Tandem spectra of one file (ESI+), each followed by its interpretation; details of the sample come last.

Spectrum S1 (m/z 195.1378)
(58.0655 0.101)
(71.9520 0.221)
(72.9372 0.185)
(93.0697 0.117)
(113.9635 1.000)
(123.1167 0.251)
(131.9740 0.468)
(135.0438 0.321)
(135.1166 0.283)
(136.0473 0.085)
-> Ion C12H19O2+, likely [M+H]+ of C12H18O2; structure open. Much of the strong signal is not assigned to this ion. tR 162 s.

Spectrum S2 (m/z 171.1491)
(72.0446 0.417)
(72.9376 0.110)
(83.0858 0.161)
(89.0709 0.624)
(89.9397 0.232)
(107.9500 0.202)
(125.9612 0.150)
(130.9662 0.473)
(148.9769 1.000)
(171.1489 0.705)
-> Ion formula probably C9H19N2O+. Much of the strong signal is not assigned to this ion. tR 165 s.

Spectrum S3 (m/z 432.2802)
(55.0629 0.024)
(76.9626 0.026)
(84.0805 0.042)
(86.0962 0.066)
(89.0596 1.000) (C4H9O2+)
(133.0856 0.651) (C6H13O3+)
(151.0176 0.028)
(177.1117 0.142) (C8H17O4+)
(415.2511 0.035)
(430.3749 0.033)
-> Likely Nonaethylene glycol, OCCOCCOCCOCCOCCOCCOCCOCCOCCO (C18H38O10, [M+NH4]+). (p = 0.86). tR 158 s.
Candidates for C18H38O10 [M+NH4]+, with the chance of each: Nonaethylene glycol, OCCOCCOCCOCCOCCOCCOCCOCCOCCO (0.86) | none of these (0.14)

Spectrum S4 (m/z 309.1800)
(74.0240 0.071) (C2H4NO2+)
(83.0492 0.056) (C5H7O+)
(86.0964 0.292) (C5H12N+)
(91.9277 0.040)
(96.0443 0.822) (C5H6NO+)
(130.0863 0.205) (C6H12NO2+)
(132.1013 0.054) (C6H14NO2+)
(137.8895 0.041)
(208.1332 0.069) (C12H18NO2+)
(309.1799 1.000) (precursor)
-> Ion formula probably C16H25N2O4+. This scan alone may not settle the call. (p = 0.79). tR 156 s.

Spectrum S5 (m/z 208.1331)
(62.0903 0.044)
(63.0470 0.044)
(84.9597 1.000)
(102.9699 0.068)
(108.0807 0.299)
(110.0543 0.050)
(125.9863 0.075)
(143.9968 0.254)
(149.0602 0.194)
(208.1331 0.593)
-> Ion formula C12H18NO2+; adduct and structure open. This scan alone may not settle the call. Much of the strong signal is not assigned to this ion. tR 187 s.

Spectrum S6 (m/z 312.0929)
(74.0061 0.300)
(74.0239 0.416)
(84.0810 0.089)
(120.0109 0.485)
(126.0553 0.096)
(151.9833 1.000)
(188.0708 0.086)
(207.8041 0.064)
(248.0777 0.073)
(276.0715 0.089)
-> Low-mass fragments fit 84.0810 C5H10N+, 74.0239 C2H4NO2+. Candidate ion formulas, none certain: C11H22NO5S2+ (84% of fragment height). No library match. tR 166 s.

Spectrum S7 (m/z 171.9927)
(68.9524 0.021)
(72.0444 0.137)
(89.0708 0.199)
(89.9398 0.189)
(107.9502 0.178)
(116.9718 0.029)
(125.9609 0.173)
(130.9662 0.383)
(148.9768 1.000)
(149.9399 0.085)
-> Likely inorganic or metal-containing ion. (p = 0.80). tR 147 s.

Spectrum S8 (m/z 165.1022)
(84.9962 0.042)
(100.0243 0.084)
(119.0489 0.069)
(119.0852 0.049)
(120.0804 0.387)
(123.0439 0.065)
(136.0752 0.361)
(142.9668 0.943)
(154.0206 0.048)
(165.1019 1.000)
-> Ion formula probably C9H13N2O+. tR 172 s.

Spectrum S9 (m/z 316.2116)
(54.0297 0.059)
(84.0809 0.249) (C5H10N+)
(112.0754 0.384) (C6H10NO+)
(130.0860 1.000) (C6H12NO2+)
(172.8152 0.068)
(204.0541 0.085)
(288.9701 0.083)
(316.2146 0.222) (precursor)
-> Ion C16H30NO5+, likely [M+H]+ of C16H29NO5; structure open. (p = 0.71). tR 172 s.

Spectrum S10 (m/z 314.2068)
(81.8942 0.008)
(84.0556 0.080) (C3H6N3+)
(84.0807 0.009)
(116.0349 0.009)
(132.8459 0.009)
(160.0602 0.014)
(172.1078 0.389) (C7H14N3O2+)
(205.1297 0.009)
(296.1970 0.012)
(314.2065 1.000) (precursor)
-> Ion C15H28N3O4+, likely [M+H]+ of C15H27N3O4; structure open. (p = 0.72). tR 169 s.
Candidates for C15H27N3O4 [M+H]+, with the chance of each: CC(C)=CCCC(C(=O)O)C1CN(CC(O)CCO)C(=N)N1 (0.45) | CC(C)CC1CC(C(=O)O)C2CN(CC(O)CCO)C(=N)N12 (in silico) (0.03) | none of these (0.52)

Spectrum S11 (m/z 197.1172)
(72.9376 0.097)
(107.0853 1.000) (C8H11+)
(113.9635 0.438)
(114.9643 0.085)
(115.9642 0.096)
(131.9740 0.104)
(133.1009 0.492) (C10H13+)
(135.1167 0.139) (C10H15+)
(179.1074 0.118)
(197.1168 0.661) (precursor)
-> Ion C11H17O3+, likely [M+H]+ of C11H16O3; structure open. This scan alone may not settle the call. (p = 0.74). tR 157 s.
Candidates for C11H16O3 [M+H]+, with the chance of each: Loliolide, CC1(C)CC(O)CC2(C)OC(=O)C=C12 (0.30) | methyl 2-methyl-5-oxobicyclo[2.2.2]octane-2-carboxylate, COC(=O)C1(C)CC2CCC1CC2=O (0.06) | 3-acetyl-3-(3-methylbut-2-enyl)oxolan-2-one, CC(=O)C1(CC=C(C)C)CCOC1=O (0.04) | none of these (0.60)

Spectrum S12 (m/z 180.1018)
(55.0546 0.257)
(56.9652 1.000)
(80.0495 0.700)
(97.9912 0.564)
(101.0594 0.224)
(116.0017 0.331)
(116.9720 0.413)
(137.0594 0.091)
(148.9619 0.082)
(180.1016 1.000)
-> Ion formula probably C10H14NO2+. tR 159 s.

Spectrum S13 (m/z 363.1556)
(82.0045 0.047)
(152.0703 0.439) (C8H10NO2+)
(166.0860 0.404) (C9H12NO2+)
(177.0405 0.055)
(194.0807 1.000) (C10H12NO3+)
(275.1368 0.062)
-> Ion formula probably C18H23N2O6+. (p = 0.50). tR 174 s.

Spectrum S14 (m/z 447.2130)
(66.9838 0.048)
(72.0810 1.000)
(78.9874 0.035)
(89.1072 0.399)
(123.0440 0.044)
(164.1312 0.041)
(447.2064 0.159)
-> Low-mass fragments fit 89.1072 C4H13N2+, 72.0810 C4H10N+. Candidate ion formulas, none certain: C23H31N2O7+ (83% of fragment height). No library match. tR 170 s.

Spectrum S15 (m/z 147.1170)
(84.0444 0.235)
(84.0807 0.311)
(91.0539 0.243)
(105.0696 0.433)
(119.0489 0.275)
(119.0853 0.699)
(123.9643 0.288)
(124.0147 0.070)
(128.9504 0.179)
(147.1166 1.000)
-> Mass differences fit C2H4 to 119.0853, C3H6 to 105.0696, C4H8 to 91.0539. Low-mass fragments fit 119.0853 C9H11+, 105.0696 C8H9+, 91.0539 C7H7+. Often a marker: 91.0539 (benzyl or tropylium); isomers are possible. No formula scored well. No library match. tR 157 s.

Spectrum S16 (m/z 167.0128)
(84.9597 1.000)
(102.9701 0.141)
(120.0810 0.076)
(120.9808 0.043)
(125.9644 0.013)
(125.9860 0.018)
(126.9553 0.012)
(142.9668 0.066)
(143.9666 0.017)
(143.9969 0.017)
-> Probably not a sample metabolite as such: calcium adduct ion, CaC5H7N2O2+. (p = 0.86). tR 170 s.

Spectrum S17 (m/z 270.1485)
(52.8974 0.032)
(55.0546 0.049) (C4H7+)
(83.0492 0.051) (C5H7O+)
(101.0597 0.206) (C5H9O2+)
(170.0962 0.552) (C12H12N+)
(270.1483 1.000) (precursor)
-> Ion C17H20NO2+, likely [M]+ of C17H20NO2; structure open. (p = 0.79). tR 171 s.
Candidates for C17H20NO2 [M]+, with the chance of each: O=C(O)CCCC[n+]1ccc(Cc2ccccc2)cc1 (in silico) (0.09) | O=C(O)CCCC[n+]1cccc(Cc2ccccc2)c1 (in silico) (0.08) | none of these (0.83)

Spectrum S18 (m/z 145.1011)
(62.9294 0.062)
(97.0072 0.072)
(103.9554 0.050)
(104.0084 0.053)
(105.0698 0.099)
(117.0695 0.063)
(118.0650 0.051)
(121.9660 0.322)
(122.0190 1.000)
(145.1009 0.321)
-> Ion formula probably C11H13+. May be an in-source fragment. Much of the strong signal is not assigned to this ion. tR 179 s.

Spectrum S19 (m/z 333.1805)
(55.0545 0.017) (C4H7+)
(113.8823 0.018)
(233.1288 0.187) (C13H17N2O2+)
(305.9126 0.017)
(316.1159 0.026)
(333.1802 1.000) (precursor)
-> Ion C18H25N2O4+, likely [M+H]+ of C18H24N2O4; structure open. (p = 0.79). tR 155 s.

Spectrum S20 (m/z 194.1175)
(58.0655 0.172) (C3H8N+)
(71.9521 0.123)
(111.9680 0.057)
(112.9781 0.026)
(130.9888 0.022)
(135.0438 0.587) (C8H7O2+)
(136.0476 0.024)
(138.1275 0.027) (C9H16N+)
(166.1222 0.028) (C10H16NO+)
(194.1172 1.000) (precursor)
-> Ion C11H16NO2+, likely [M]+ of C11H16NO2; structure open. (p = 0.80). tR 180 s.
Candidates for C11H16NO2 [M]+, with the chance of each: (4-carboxyphenyl)methyl-trimethylazanium, C[N+](C)(C)Cc1ccc(C(=O)O)cc1 (0.48) | (3-carboxyphenyl)methyl-trimethylazanium, C[N+](C)(C)Cc1cccc(C(=O)O)c1 (0.03) | none of these (0.49)

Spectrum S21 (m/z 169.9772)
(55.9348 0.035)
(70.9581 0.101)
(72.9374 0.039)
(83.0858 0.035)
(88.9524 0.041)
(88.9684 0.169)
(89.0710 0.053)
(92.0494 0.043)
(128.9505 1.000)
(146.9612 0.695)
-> Likely inorganic or metal-containing ion. (p = 0.80). tR 185 s.

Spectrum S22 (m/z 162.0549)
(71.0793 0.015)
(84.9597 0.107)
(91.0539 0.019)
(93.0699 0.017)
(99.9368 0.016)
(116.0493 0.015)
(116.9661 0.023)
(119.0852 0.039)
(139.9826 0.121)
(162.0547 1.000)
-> Ion formula probably C9H8NO2+. This scan alone may not settle the call. tR 149 s.

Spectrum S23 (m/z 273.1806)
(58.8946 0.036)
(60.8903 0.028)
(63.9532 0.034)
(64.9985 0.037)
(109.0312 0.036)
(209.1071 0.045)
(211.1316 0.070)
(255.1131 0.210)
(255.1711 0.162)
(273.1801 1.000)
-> Ion formula probably C13H25N2O4+. This scan alone may not settle the call. tR 146 s.

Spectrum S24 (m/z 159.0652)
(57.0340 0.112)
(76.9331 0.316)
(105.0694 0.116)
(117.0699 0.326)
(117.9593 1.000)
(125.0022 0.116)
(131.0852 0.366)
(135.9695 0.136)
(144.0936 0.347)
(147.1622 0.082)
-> Ion formula probably C7H11O4+. This scan alone may not settle the call. tR 181 s.

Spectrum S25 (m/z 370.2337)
(70.0653 0.011)
(83.0605 0.018)
(95.0603 0.058) (C5H7N2+)
(110.0711 0.492) (C5H8N3+)
(112.0867 0.054) (C5H10N3+)
(156.0764 0.177) (C6H10N3O2+)
(324.2269 0.231) (C17H30N3O3+)
(325.2300 0.014)
(331.2436 0.011)
(370.2331 1.000) (precursor)
-> Ion formula probably C18H32N3O5+. (p = 0.84). tR 154 s.

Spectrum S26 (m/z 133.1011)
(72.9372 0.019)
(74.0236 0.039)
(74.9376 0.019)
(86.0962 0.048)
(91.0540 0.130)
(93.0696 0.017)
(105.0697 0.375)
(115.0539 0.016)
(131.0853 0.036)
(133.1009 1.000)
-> Mass differences fit C2H4 to 105.0697, C3H6 to 91.0540. Low-mass fragments fit 131.0853 C10H11+, 105.0697 C8H9+, 91.0540 C7H7+. Often a marker: 91.0540 (benzyl or tropylium); isomers are possible. No formula scored well. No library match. tR 157 s.

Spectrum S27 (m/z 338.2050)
(84.0808 0.124) (C5H10N+)
(117.8580 0.060)
(181.0977 0.065)
(221.1276 0.073) (C12H17N2O2+)
(338.2056 1.000) (precursor)
-> Ion C15H29N3NaO4+, likely [M+Na]+ of C15H29N3O4; structure open. This scan alone may not settle the call. (p = 0.87). tR 168 s.

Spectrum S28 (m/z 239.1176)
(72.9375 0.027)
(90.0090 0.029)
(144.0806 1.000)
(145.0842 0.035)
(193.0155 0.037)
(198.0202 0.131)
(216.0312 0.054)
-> Low-mass fragments fit 144.0806 C10H10N+. Candidate ion formulas, none certain: C15H15N2O+ (43% of fragment height). If right, neutral C15H14N2O, [M+H]+. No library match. tR 155 s.

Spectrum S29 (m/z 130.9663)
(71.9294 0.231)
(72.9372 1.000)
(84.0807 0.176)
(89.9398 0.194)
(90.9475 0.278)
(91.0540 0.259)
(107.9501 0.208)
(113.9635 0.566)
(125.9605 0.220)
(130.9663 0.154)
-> Likely inorganic or metal-containing ion. (p = 0.80). tR 159 s.

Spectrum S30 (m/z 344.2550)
(59.0398 0.044)
(68.0149 0.046)
(72.0810 0.578) (C4H10N+)
(86.0964 1.000) (C5H12N+)
(121.0250 0.055) (C2H5N2O4+)
(123.0441 0.060) (C7H7O2+)
(141.9280 0.053)
(185.1644 0.590) (C10H21N2O+)
(213.1604 0.241)
(221.9980 0.061)
-> Tentatively Val-Leu-Ile, CCC(C)C(NC(=O)C(CC(C)C)NC(=O)C(N)C(C)C)C(=O)O or a related isomer (C17H33N3O4, [M+H]+). (p = 0.51). tR 174 s.
Candidates for C17H33N3O4 [M+H]+, with the chance of each: Val-Ile-Ile, CCC(C)C(NC(=O)C(NC(=O)C(N)C(C)C)C(C)CC)C(=O)O (0.06) | Val-Ile-Leu, CCC(C)C(NC(=O)C(N)C(C)C)C(=O)NC(CC(C)C)C(=O)O (0.04) | Val-Leu-Ile, CCC(C)C(NC(=O)C(CC(C)C)NC(=O)C(N)C(C)C)C(=O)O (0.03) | none of these (0.87)

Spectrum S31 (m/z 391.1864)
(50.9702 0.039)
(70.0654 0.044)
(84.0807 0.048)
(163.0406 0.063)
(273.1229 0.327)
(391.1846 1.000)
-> Low-mass fragments fit 84.0807 C5H10N+, 70.0654 C4H8N+. No formula scored well. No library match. tR 160 s.

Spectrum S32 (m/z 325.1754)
(55.0545 0.039) (C4H7+)
(84.0805 0.039) (C5H10N+)
(101.0594 0.050) (C5H9O2+)
(146.0920 0.173)
(180.1014 0.246) (C10H14NO2+)
(185.9505 0.032)
(207.1119 0.034) (C11H15N2O2+)
(225.1234 0.141) (C11H17N2O3+)
(288.9048 0.032)
(325.1756 1.000) (precursor)
-> Ion formula probably C16H25N2O5+. This scan alone may not settle the call. (p = 0.79). tR 152 s.

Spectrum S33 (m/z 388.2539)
(84.0807 0.097)
(85.9789 0.065)
(86.0962 0.088)
(87.0440 0.064) (C4H7O2+)
(89.0596 1.000) (C4H9O2+)
(133.0855 0.614) (C6H13O3+)
(177.1120 0.133) (C8H17O4+)
(258.7840 0.067)
(371.2252 0.115)
-> Likely Octaethylene glycol, OCCOCCOCCOCCOCCOCCOCCOCCO (C16H34O9, [M+NH4]+). (p = 0.90). tR 148 s.
Candidates for C16H34O9 [M+NH4]+, with the chance of each: Octaethylene glycol, OCCOCCOCCOCCOCCOCCOCCOCCO (0.90) | none of these (0.10)

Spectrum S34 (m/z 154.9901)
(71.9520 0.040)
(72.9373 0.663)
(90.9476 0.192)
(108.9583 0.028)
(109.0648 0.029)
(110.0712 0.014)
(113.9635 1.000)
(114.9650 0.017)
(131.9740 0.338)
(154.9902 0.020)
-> Likely inorganic or metal-containing ion. (p = 0.80). tR 164 s.

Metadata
Sample origin: Rattus
MS platform: Q Exactive
Study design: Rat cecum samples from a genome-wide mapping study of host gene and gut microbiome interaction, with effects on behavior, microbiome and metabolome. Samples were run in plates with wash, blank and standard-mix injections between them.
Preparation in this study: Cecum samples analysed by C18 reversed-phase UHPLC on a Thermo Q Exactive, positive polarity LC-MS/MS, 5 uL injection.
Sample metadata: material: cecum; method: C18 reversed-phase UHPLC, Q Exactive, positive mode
Project: SEED - Rat Cecum
MassIVE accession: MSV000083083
